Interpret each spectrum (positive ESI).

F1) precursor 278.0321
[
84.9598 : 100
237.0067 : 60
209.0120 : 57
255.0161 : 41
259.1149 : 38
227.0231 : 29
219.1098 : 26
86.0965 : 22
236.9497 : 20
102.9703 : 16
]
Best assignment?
No confident match or formula. Retention time: 0.9 min.

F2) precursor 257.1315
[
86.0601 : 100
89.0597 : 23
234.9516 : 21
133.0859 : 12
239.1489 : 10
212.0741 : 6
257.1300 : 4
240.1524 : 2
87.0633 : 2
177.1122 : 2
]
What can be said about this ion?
Low-mass fragments fit 89.0597 C4H9O2+, 86.0601 C4H8NO+. Possible markers: 89.0597 (polyethylene glycol unit). Retention time: 1.0 min.

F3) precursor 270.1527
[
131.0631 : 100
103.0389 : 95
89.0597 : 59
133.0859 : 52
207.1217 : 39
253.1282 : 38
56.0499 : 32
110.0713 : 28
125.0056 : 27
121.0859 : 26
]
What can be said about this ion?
Low-mass fragments fit 121.0859 C5H13O3+, 89.0597 C4H9O2+, 56.0499 C3H6N+. Possible markers: 89.0597 (polyethylene glycol unit). Retention time: 1.0 min.

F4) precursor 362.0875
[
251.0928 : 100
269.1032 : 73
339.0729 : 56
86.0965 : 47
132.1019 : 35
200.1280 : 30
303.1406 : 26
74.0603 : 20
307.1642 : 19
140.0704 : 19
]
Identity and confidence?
Low-mass fragments fit 132.1019 C6H14NO2+, 86.0965 C5H12N+, 74.0603 C3H8NO+. Possible markers: 86.0965 (leucine or isoleucine immonium). Retention time: 1.0 min.

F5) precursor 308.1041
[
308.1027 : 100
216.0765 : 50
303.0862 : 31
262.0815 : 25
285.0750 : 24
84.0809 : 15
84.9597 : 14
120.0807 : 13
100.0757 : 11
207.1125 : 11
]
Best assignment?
Low-mass fragments fit 120.0807 C8H10N+, 100.0757 C5H10NO+, 84.0809 C5H10N+. Possible markers: 120.0807 (phenylalanine immonium), 84.0809 (lysine or pipecolate immonium). Retention time: 1.0 min.

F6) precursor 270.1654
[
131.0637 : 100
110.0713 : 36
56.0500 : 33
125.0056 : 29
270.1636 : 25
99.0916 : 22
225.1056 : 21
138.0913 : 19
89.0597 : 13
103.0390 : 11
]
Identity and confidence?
Low-mass fragments fit 89.0597 C4H9O2+, 56.0500 C3H6N+. Retention time: 1.0 min.

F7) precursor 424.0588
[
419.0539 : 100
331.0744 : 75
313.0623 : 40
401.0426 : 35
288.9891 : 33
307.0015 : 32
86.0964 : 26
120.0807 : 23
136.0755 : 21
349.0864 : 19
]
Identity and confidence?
Low-mass fragments fit 120.0807 C8H10N+, 86.0964 C5H12N+. Possible markers: 120.0807 (phenylalanine immonium), 86.0964 (leucine or isoleucine immonium). Retention time: 1.1 min.

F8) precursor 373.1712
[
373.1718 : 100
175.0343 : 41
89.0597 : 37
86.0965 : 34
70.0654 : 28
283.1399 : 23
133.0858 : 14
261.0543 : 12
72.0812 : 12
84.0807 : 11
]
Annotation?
Ranked ion formulas (unconfirmed): C15H25N4O7+ (79% of fragment height). Low-mass fragments fit 89.0597 C4H9O2+, 86.0965 C5H12N+, 84.0807 C5H10N+, 72.0812 C4H10N+, 70.0654 C4H8N+. Possible markers: 89.0597 (polyethylene glycol unit), 86.0965 (leucine or isoleucine immonium), 84.0807 (lysine or pipecolate immonium). Retention time: 1.1 min.

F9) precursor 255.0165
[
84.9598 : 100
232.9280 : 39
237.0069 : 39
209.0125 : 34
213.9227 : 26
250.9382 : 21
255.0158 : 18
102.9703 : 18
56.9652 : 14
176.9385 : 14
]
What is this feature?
Neutral losses: H2O to 237.0069. Retention time: 1.1 min.

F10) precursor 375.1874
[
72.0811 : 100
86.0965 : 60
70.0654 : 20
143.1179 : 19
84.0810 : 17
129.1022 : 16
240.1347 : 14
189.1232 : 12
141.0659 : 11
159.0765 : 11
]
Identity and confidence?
Ion C15H27N4O7+, likely [M+H]+ of C15H26N4O7; structure open. Class: Polypeptides. Retention time: 1.1 min.
Annotated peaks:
- 240.1347 C11H18N3O3+ (loss of C4H9NO4)
- 189.1232 C8H17N2O3+ (loss of C7H10N2O4)
- 159.0765 C6H11N2O3+
- 143.1179 C7H15N2O+
- 141.0659 C6H9N2O2+
- 129.1022 C6H13N2O+
- 86.0965 C5H12N+
- 84.0810 C5H10N+
- 72.0811 C4H10N+
- 70.0654 C4H8N+

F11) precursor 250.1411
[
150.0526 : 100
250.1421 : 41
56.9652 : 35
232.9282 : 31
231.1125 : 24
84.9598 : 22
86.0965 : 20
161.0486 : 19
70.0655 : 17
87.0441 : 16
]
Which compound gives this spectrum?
Ion C12H21NNaO3+, likely [M+Na]+ of C12H21NO3; structure open. This ion alone may not settle the call. Retention time: 1.1 min.
Annotated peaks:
- 250.1421 C12H21NNaO3+ precursor
- 150.0526 C6H9NNaO2+ (loss of C6H12O)
- 87.0441 C4H7O2+ (loss of C8H14NNaO)
- 86.0965 C5H12N+ (loss of C7H9NaO3)
- 70.0655 C4H8N+ (loss of C8H13NaO3)

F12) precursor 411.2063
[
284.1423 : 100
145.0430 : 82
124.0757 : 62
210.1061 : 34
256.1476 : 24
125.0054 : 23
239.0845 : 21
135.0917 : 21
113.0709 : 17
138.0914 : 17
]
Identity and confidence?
Ranked ion formulas (unconfirmed): C19H31N4O4S+ (97% of fragment height). Low-mass fragments fit 138.0914 C8H12NO+, 135.0917 C8H11N2+, 124.0757 C7H10NO+, 113.0709 C5H9N2O+. Retention time: 1.2 min.

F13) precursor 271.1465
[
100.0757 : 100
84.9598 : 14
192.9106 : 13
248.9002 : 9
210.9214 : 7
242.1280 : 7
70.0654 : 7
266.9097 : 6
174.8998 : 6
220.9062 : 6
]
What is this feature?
Low-mass fragments fit 70.0654 C4H8N+. Retention time: 1.4 min.

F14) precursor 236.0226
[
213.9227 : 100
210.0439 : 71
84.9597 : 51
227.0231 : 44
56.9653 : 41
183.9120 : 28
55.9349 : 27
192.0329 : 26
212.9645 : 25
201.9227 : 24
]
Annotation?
Neutral losses: CO2 to 192.0329. Retention time: 1.4 min.

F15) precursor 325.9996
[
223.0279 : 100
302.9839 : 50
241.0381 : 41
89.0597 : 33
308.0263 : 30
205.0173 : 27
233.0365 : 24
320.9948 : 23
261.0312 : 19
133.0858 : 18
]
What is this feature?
Low-mass fragments fit 89.0597 C4H9O2+. Possible markers: 89.0597 (polyethylene glycol unit). Retention time: 1.4 min.

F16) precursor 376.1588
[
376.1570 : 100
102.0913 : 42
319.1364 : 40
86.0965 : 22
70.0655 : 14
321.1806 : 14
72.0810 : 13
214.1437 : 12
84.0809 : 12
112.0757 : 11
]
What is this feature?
Low-mass fragments fit 86.0965 C5H12N+, 84.0809 C5H10N+, 72.0810 C4H10N+, 70.0655 C4H8N+. Possible markers: 86.0965 (leucine or isoleucine immonium), 84.0809 (lysine or pipecolate immonium), 70.0655 (proline immonium). Retention time: 1.8 min.

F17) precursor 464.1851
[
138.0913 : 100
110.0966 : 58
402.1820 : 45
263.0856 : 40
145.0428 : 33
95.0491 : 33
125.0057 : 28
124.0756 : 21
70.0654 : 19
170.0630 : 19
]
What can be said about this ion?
Best ion formula, uncertain: C22H30N3O6S+. Retention time: 1.8 min.
Annotated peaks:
- 263.0856 C13H15N2O2S+
- 170.0630 C8H12NOS+
- 145.0428 C5H9N2OS+
- 138.0913 C8H12NO+
- 125.0057 C6H5OS+
- 124.0756 C7H10NO+
- 110.0966 C7H12N+
- 95.0491 C6H7O+
- 70.0654 C4H8N+

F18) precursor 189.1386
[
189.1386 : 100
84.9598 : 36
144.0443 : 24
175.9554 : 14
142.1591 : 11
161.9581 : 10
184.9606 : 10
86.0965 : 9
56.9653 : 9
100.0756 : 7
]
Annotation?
Unknown. Retention time: 1.9 min.

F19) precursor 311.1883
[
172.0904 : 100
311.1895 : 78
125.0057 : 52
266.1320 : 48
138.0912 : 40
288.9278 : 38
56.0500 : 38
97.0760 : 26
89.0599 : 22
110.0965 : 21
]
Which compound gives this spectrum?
Low-mass fragments fit 110.0965 C7H12N+, 97.0760 C5H9N2+, 89.0599 C4H9O2+, 56.0500 C3H6N+. Possible markers: 89.0599 (polyethylene glycol unit). Retention time: 1.9 min.

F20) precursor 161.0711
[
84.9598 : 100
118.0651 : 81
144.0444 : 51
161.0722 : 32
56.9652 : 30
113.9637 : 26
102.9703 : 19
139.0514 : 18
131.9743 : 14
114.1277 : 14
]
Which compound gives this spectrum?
Best ion formula, uncertain: C9H9N2O+. Some main peaks are unassigned, so the spectrum may be mixed. Retention time: 1.9 min.

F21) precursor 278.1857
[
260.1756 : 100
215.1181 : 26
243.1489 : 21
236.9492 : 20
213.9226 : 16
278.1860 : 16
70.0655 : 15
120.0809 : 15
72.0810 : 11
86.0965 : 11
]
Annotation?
Best ion formula, uncertain: C15H24N3O2+. Retention time: 1.9 min.
Annotated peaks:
- 278.1860 C15H24N3O2+ precursor
- 260.1756 C15H22N3O+ (loss of H2O)
- 243.1489 C15H19N2O+ (loss of H2O + NH3)
- 215.1181 C13H15N2O+ (loss of C2H9NO)
- 120.0809 C8H10N+ (loss of C7H14N2O2)
- 86.0965 C5H12N+ (loss of C10H12N2O2)
- 72.0810 C4H10N+
- 70.0655 C4H8N+

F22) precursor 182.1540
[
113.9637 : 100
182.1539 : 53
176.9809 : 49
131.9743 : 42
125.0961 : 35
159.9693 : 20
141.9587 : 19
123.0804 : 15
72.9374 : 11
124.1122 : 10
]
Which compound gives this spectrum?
Best ion formula, uncertain: C11H20NO+. Possibly formed in the source. Some main peaks are unassigned, so the spectrum may be mixed. Retention time: 2.0 min.

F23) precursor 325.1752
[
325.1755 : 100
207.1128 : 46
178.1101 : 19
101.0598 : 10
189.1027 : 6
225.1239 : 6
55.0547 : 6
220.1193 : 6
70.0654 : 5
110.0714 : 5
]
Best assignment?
Best ion formula, uncertain: C16H25N2O5+. This scan alone may not settle the call. Retention time: 2.0 min.
Annotated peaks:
- 325.1755 C16H25N2O5+ precursor
- 225.1239 C11H17N2O3+ (loss of C5H8O2)
- 207.1128 C11H15N2O2+ (loss of C5H10O3)
- 189.1027 C11H13N2O+ (loss of C5H12O4)
- 178.1101 C10H14N2O+•
- 101.0598 C5H9O2+
- 70.0654 C4H8N+
- 55.0547 C4H7+

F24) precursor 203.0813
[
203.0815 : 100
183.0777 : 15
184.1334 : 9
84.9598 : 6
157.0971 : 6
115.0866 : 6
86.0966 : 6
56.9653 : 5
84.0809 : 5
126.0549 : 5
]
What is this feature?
Unassigned. Retention time: 2.1 min.

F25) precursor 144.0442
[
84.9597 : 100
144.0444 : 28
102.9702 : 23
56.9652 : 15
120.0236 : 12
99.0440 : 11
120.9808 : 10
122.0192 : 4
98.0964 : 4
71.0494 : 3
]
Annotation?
Best ion formula, uncertain: C9H6NO+. Some main peaks are unassigned, so the spectrum may be mixed. Retention time: 2.1 min.

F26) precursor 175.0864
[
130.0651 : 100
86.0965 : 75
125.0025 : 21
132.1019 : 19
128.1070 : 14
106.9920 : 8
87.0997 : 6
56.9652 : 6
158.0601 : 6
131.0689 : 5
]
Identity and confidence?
[M+H]+ of C10H10N2O; best candidate, uncertain: indole-3-acetamide, NC(=O)Cc1c[nH]c2ccccc12. Some main peaks are unassigned, so the spectrum may be mixed. Retention time: 2.3 min.

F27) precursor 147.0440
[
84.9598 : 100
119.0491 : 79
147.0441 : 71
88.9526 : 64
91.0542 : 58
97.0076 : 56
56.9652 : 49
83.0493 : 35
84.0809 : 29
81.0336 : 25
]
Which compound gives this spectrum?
Neutral losses: CO to 119.0491. Low-mass fragments fit 91.0542 C7H7+, 84.0809 C5H10N+, 83.0493 C5H7O+, 81.0336 C5H5O+. Possible markers: 91.0542 (benzyl or tropylium), 84.0809 (lysine or pipecolate immonium). Retention time: 2.4 min.

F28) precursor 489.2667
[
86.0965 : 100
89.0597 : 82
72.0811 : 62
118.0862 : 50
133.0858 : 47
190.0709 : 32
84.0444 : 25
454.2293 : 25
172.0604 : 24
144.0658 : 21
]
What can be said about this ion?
Neutral losses: H2O + NH3 to 454.2293. Low-mass fragments fit 144.0658 C6H10NO3+, 118.0862 C5H12NO2+, 89.0597 C4H9O2+, 86.0965 C5H12N+, 84.0444 C4H6NO+, 72.0811 C4H10N+. Possible markers: 89.0597 (polyethylene glycol unit), 86.0965 (leucine or isoleucine immonium), 84.0444 (glutamate or glutamine fragment). Retention time: 2.4 min.

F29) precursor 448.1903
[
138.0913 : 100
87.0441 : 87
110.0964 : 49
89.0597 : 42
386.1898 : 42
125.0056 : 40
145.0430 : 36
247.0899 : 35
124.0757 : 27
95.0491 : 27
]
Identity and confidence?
Ranked ion formulas (unconfirmed): C22H30N3O5S+ (100% of fragment height). Low-mass fragments fit 110.0964 C7H12N+, 89.0597 C4H9O2+, 87.0441 C4H7O2+. Possible markers: 89.0597 (polyethylene glycol unit). Retention time: 2.5 min.

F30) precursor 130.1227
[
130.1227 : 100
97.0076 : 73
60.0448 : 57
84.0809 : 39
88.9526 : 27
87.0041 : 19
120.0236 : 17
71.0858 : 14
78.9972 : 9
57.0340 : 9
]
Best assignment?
Ion C7H16NO+, likely [M+H]+ of C7H15NO; structure open. Retention time: 2.7 min.

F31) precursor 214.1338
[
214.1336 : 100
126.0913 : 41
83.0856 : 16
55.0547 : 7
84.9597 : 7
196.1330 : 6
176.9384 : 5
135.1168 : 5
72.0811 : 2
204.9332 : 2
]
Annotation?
Low-mass fragments fit 135.1168 C10H15+, 72.0811 C4H10N+, 55.0547 C4H7+. Retention time: 2.7 min.

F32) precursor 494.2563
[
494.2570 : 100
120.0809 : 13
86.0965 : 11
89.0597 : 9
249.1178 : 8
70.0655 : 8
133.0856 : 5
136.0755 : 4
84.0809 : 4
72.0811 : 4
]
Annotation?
Best ion formula, uncertain: C20H41NNaO11+. This ion alone may not settle the call. Retention time: 2.7 min.
Annotated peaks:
- 494.2570 C20H41NNaO11+ precursor
- 136.0755 C8H10NO+
- 120.0809 C8H10N+
- 89.0597 C4H9O2+
- 86.0965 C5H12N+
- 84.0809 C5H10N+
- 72.0811 C4H10N+
- 70.0655 C4H8N+

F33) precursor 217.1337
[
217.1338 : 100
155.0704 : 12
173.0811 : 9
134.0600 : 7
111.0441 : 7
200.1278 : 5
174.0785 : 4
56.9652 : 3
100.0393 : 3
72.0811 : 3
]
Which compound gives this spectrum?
Low-mass fragments fit 72.0811 C4H10N+. Retention time: 2.8 min.

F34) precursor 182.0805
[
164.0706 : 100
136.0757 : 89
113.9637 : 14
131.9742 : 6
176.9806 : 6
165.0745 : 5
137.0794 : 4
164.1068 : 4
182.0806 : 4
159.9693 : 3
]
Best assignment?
Ion C9H12NO3+, likely [M+H]+ of C9H11NO3; structure open. Retention time: 2.8 min.
Annotated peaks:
- 182.0806 C9H12NO3+ precursor
- 164.0706 C9H10NO2+ (loss of H2O)
- 136.0757 C8H10NO+ (loss of CH2O2)

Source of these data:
Organism: Homo sapiens
Acquired on: Q Exactive
Study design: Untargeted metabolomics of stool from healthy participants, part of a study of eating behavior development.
Material: stool
Clinical group: healthy
Extract: ethanol-water (9:1)
Method: C18 RP-UHPLC, Q Exactive, positive mode
Study: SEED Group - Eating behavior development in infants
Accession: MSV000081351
